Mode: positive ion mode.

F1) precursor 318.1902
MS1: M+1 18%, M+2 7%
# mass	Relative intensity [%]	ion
41.039	30	C3H5+
43.054	19	C3H7+
57.034	13	C3H5O+
60.079	19
69.069	32	C5H9+
70.065	16	C4H8N+
71.049	27	C4H7O+
143.033	100	C6H7O4+
157.084	11
318.190	68	precursor
Best ion formula, uncertain: C15H28NO6+. (p = 0.51). tR 320 s. Collision energy 20.

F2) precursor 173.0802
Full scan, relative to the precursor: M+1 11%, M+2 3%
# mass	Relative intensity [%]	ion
41.038	52	C3H5+
43.017	21	C2H3O+
43.040	14
43.054	59	C3H7+
46.065	25
51.005	7
57.033	68	C3H5O+
81.032	13	C5H5O+ (C3H8O3 lost)
85.029	100	C4H5O2+ (C4H8O2 lost)
143.078	10
The ion is C8H13O4+. A better scan would help confirm this. (p = 0.92). tR 319 s. Collision energy 20.

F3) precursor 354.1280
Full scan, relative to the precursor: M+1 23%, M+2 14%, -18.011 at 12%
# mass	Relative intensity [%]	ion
43.017	35	C2H3O+
46.028	24	CH4NO+
55.054	24	C4H7+
136.075	100	C8H10NO+
145.060	37	C5H9N2O3+
165.057	29	C12H7N+•
177.067	31
182.079	43	C9H12NO3+
193.099	27
290.114	46
Best ion formula, uncertain: C15H20N3O7+. (p = 0.57). tR 319 s. Collision energy 20.
Possible structures for C15H19N3O7 [M+H]+ (probability): Asp-Gly-Tyr, NC(CC(=O)O)C(=O)NCC(=O)NC(Cc1ccc(O)cc1)C(=O)O (0.07) | Gly-Asp-Tyr, NCC(=O)NC(CC(=O)O)C(=O)NC(Cc1ccc(O)cc1)C(=O)O (0.04) | CC(NC(=O)C(N)C(=O)O)C(=O)NC(Cc1ccc(O)cc1)C(=O)O (in silico) (0.03) | other (0.86)

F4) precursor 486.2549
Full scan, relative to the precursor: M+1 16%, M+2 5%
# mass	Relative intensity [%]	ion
43.054	14	C3H7+
45.033	13	C2H5O+
46.028	13	CH4NO+
84.080	17	C5H10N+
129.101	44	C6H13N2O+
154.062	12	C8H10O3+•
180.087	45
195.072	14	C4H11N4O5+
246.181	25	C11H24N3O3+
486.254	100	precursor
Best ion formula, uncertain: C21H36N5O8+. A better scan would help confirm this. (p = 0.79). tR 320 s. Collision energy 20.

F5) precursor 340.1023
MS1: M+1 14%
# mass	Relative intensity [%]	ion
42.034	19	C2H4N+
61.039	9
136.076	8
147.042	19
148.040	9
149.046	11	C8H7NO2+•
163.086	10
164.070	100	C9H10NO2+
165.072	13
340.099	14	precursor
C15H18NO8+; most likely C15H17NO8 as [M+H]+. No structure assigned. A better scan would help confirm this. (p = 0.79). tR 319 s. Collision energy 20.

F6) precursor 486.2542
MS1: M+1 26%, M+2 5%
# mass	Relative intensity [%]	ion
45.033	10	C2H5O+
56.049	9	C3H6N+
70.063	8
84.081	21	C5H10N+
129.102	38	C6H13N2O+
147.111	8	C6H15N2O2+
180.088	23	C7H10N5O+
246.180	15	C11H24N3O3+
387.192	8
486.254	100	precursor
Best ion formula, uncertain: C21H36N5O8+. A better scan would help confirm this. (p = 0.79). tR 320 s. Collision energy 20.

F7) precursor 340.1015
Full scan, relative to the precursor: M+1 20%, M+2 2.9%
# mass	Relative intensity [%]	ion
42.033	7	C2H4N+
70.066	4	C4H8N+
119.048	6	C8H7O+
121.028	5	C7H5O2+
136.074	5
146.059	14	C9H8NO+
149.045	16
164.069	100	C9H10NO2+
165.074	6
340.100	13	precursor
C15H18NO8+; most likely C15H17NO8 as [M+H]+. No structure assigned. (p = 0.82). tR 320 s. Collision energy 20.

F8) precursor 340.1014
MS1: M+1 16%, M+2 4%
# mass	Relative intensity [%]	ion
42.034	8	C2H4N+
70.065	7	C4H8N+
119.046	8
120.044	9	C7H6NO+
136.076	10	C8H10NO+
146.059	13	C9H8NO+
149.046	13	C8H7NO2+•
164.070	100	C9H10NO2+
165.074	13
340.101	18	precursor
C15H18NO8+; most likely C15H17NO8 as [M+H]+. No structure assigned. (p = 0.86). tR 320 s. Collision energy 20.

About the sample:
Organism or sample type: Homo sapiens
Instrument: Bruker TIMS tof MS
Sample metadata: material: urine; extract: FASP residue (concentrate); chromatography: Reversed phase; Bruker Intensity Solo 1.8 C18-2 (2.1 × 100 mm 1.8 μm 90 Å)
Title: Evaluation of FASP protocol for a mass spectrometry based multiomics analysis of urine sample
